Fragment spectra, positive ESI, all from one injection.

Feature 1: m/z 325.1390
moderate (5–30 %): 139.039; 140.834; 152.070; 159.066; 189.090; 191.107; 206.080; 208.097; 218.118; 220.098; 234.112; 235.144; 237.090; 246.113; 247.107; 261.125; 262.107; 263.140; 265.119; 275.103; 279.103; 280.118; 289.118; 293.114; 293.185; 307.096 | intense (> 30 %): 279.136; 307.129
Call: Neutral losses: H2O to 307.129, 2 H2O to 289.118, CH3NO to 280.118, C2H4O2 to 265.119. By mass alone: 152.070 C8H10NO2+, 139.039 C7H7O3+. It comes off at 139 s.

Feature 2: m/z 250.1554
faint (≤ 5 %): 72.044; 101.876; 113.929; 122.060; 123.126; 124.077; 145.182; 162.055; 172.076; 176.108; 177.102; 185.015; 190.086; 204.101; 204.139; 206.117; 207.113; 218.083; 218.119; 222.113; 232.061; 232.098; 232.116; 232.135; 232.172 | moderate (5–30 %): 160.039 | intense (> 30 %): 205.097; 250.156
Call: Neutral losses: C2H7N to 205.097. Candidate ion formulas, none certain: C13H20N3O2+ (score 0.23, explains 51%). It comes off at 137 s.

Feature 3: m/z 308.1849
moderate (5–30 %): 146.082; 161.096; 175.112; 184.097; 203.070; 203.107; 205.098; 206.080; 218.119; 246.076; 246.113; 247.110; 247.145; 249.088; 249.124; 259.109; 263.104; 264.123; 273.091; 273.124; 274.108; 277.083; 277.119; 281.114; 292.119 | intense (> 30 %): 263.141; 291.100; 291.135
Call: Likely metal adduct ion. It comes off at 140 s.

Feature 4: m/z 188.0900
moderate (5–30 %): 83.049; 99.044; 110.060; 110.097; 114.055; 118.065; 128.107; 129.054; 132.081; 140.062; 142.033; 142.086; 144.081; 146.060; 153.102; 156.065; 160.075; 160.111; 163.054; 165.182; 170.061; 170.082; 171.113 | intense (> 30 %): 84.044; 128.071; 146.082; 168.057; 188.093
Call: Ion C8H14NO4+, likely [M+H]+ of C8H13NO4; structure open. It comes off at 112 s.
Annotated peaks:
- 83.049 C5H7O+ (loss of C3H7NO3)
- 84.044 C4H6NO+ (loss of C4H8O3)
- 99.044 C5H7O2+ (loss of C3H7NO2)
- 110.060 C6H8NO+ (loss of C2H6O3)
- 110.097 C7H12N+ (loss of CH2O4)
- 114.055 C5H8NO2+ (loss of C3H6O2)
- 128.071 C6H10NO2+ (loss of C2H4O2)
- 129.054 C6H9O3+ (loss of C2H5NO)
- 142.086 C7H12NO2+ (loss of CH2O2)
- 146.082 C6H12NO3+ (loss of C2H2O)
- 156.065 C7H10NO3+ (loss of CH4O)
- 170.082 C8H12NO3+ (loss of H2O)
- 188.093 C8H14NO4+ precursor

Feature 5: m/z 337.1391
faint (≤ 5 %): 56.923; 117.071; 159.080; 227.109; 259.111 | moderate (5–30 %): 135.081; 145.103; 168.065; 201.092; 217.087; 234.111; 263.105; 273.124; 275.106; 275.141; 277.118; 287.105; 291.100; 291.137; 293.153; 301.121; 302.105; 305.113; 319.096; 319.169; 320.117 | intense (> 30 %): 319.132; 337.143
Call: Neutral losses: CH4O to 305.113, C2H4O2 to 277.118. It comes off at 142 s.

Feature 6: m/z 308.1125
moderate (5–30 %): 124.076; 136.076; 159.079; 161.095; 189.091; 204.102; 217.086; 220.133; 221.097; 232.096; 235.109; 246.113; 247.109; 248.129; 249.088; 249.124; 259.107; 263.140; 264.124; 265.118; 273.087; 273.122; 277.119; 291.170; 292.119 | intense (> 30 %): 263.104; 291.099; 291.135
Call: Likely metal adduct ion. It comes off at 113 s.

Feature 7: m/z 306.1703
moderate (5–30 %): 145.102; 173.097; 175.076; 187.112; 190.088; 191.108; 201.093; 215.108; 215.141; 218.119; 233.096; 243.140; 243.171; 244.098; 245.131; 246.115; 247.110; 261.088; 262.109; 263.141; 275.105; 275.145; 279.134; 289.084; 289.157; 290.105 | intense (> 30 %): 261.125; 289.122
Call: Composition C17H24NO4+; not identified further. This scan alone may not settle the call. Some main peaks are unassigned, so the spectrum may be mixed. It comes off at 121 s.

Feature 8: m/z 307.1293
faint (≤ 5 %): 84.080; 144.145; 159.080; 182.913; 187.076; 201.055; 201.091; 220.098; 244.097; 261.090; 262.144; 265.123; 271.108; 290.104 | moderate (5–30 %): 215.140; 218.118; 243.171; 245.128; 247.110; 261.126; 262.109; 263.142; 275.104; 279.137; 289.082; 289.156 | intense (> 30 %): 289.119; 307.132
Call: Neutral losses: H2O to 289.119, CH4O to 275.104, 2 H2O to 271.108. By mass alone: 84.080 C5H10N+. It comes off at 122 s.

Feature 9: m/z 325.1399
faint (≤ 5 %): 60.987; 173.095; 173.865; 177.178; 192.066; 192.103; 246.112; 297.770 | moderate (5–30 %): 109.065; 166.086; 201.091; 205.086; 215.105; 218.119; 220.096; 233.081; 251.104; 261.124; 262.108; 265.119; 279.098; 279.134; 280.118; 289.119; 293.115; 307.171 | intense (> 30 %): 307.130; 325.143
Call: Neutral losses: H2O to 307.130, CH4O to 293.115, 2 H2O to 289.119, CH2O2 to 279.134. By mass alone: 109.065 C7H9O+. It comes off at 113 s.

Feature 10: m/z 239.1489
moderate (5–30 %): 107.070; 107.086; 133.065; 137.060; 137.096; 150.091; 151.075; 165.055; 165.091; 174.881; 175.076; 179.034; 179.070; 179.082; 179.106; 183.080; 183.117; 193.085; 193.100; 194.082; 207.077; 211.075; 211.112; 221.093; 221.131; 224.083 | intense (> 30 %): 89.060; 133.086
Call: By mass alone: 133.086 C6H13O3+, 107.070 C4H11O3+, 89.060 C4H9O2+. Candidate ion formulas, none certain: C10H23O6+ (score 0.25, explains 42%). It comes off at 132 s.

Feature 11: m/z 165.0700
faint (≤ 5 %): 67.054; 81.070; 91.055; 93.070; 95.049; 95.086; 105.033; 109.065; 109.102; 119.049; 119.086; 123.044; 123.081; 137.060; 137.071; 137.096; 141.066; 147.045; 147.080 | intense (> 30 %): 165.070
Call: No confident match or formula. It comes off at 123 s.

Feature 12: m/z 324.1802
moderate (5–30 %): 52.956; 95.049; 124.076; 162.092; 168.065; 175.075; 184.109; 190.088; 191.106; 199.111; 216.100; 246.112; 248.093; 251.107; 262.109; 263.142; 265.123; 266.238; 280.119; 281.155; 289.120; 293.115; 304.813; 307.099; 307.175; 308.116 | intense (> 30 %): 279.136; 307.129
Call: By mass alone: 124.076 C7H10NO+, 95.049 C6H7O+. It comes off at 112 s.

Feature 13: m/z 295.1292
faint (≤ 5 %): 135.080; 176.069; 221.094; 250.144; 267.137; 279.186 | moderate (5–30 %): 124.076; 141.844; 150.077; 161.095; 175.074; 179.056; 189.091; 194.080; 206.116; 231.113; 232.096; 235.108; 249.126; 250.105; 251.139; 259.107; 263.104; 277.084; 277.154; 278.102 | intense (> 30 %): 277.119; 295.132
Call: Neutral losses: NH3 to 278.102, H2O to 277.119, CH4O to 263.104, C2H4O2 to 235.108. By mass alone: 135.080 C9H11O+, 124.076 C7H10NO+. It comes off at 134 s.

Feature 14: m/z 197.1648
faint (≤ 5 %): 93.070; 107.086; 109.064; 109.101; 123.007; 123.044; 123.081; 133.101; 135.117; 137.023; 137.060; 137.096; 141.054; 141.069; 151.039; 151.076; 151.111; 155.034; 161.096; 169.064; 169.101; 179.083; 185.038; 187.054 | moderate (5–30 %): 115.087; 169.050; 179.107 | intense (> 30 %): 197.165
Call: Ion formula probably C11H21N2O+. This scan alone may not settle the call. It comes off at 131 s.

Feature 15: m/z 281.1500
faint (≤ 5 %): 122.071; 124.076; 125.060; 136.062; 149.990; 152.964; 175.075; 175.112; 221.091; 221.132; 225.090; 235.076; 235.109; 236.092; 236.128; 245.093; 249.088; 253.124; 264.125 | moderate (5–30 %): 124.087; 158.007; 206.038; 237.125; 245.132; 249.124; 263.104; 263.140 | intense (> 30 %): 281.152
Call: Neutral losses: H2O to 263.140, CH4O to 249.124, C2H7N to 236.092. By mass alone: 125.060 C7H9O2+, 124.087 C6H10N3+, 124.076 C7H10NO+, 122.071 C6H8N3+. It comes off at 113 s.

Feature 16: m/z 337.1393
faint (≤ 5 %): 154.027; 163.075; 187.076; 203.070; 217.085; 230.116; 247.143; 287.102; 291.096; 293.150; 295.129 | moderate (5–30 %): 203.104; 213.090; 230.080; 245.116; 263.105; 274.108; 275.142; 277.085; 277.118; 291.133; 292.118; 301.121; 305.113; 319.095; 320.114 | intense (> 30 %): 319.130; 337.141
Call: Neutral losses: CH4O to 305.113, CH3NO to 292.118, CH2O2 to 291.133, C2H4O2 to 277.118. It comes off at 121 s.

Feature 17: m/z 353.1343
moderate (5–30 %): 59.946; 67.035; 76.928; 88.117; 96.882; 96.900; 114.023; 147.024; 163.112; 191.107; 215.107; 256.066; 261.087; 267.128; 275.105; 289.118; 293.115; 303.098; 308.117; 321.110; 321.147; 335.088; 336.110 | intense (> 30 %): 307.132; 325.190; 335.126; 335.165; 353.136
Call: Composition C16H21N2O7+; not identified further. This scan alone may not settle the call. It comes off at 130 s.

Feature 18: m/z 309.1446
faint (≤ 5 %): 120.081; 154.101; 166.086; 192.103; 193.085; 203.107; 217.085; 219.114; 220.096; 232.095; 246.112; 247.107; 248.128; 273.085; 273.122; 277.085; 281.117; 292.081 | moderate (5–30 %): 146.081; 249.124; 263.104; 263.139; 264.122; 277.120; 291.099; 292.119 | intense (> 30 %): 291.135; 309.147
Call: Neutral losses: H2O to 291.135, CH3NO to 264.122, CH2O2 to 263.139, C2H4O2 to 249.124. By mass alone: 146.081 C6H12NO3+, 120.081 C8H10N+. It comes off at 116 s.

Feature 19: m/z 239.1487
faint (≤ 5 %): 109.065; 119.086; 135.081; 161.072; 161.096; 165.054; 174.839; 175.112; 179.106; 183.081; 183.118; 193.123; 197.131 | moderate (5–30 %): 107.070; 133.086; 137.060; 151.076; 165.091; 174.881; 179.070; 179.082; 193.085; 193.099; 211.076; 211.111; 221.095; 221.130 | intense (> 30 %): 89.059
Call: [M+H]+ of C10H22O6, probably pentaethylene glycol, OCCOCCOCCOCCOCCO. Likely class: Organooxygen compounds. It comes off at 157 s.
Annotated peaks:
- 89.059 C4H9O2+ from *CCOCCO
- 107.070 C4H11O3+ from *OCCOCCO
- 133.086 C6H13O3+ from *CCOCCOCCO
- 137.060 C8H9O2+ (loss of C2H14O4)
- 151.076 C9H11O2+ (loss of CH12O4)
Possible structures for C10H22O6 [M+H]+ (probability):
- pentaethylene glycol, OCCOCCOCCOCCOCCO: 74%
- other: 26%

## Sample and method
Source given for the study: environmental samples
Mass spectrometer: Q Exactive
Preparation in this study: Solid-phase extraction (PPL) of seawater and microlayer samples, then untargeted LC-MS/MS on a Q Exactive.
Setting: seaspray mesocosm
Material: total organic matter
Extract: solid-phase extraction (PPL)
Study: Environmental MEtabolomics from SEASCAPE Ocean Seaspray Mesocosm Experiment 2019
